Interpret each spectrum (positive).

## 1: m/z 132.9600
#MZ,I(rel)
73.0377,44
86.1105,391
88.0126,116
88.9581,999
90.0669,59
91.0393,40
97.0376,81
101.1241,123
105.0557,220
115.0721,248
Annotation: Likely inorganic or metal-containing ion. This scan alone may not settle the call. (p = 0.78). Observed at 5.8 min.

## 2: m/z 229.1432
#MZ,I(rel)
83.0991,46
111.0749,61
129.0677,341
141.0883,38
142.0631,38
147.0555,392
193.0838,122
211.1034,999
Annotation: Composition C12H21O4+; not identified further. This scan alone may not settle the call. Some main peaks are unassigned, so the spectrum may be mixed. Observed at 5.9 min.

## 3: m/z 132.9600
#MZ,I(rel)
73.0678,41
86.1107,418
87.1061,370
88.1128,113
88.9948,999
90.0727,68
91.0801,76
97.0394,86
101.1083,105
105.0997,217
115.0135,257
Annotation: Likely inorganic or metal-containing ion. This scan alone may not settle the call. (p = 0.78). Observed at 5.9 min.

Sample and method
Species: Homo sapiens
Acquired on: LTQ Orbitrap Velos (Thermo Scientific)
Study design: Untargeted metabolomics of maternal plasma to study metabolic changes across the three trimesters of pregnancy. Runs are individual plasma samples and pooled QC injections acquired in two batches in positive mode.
Material: maternal plasma
Dataset: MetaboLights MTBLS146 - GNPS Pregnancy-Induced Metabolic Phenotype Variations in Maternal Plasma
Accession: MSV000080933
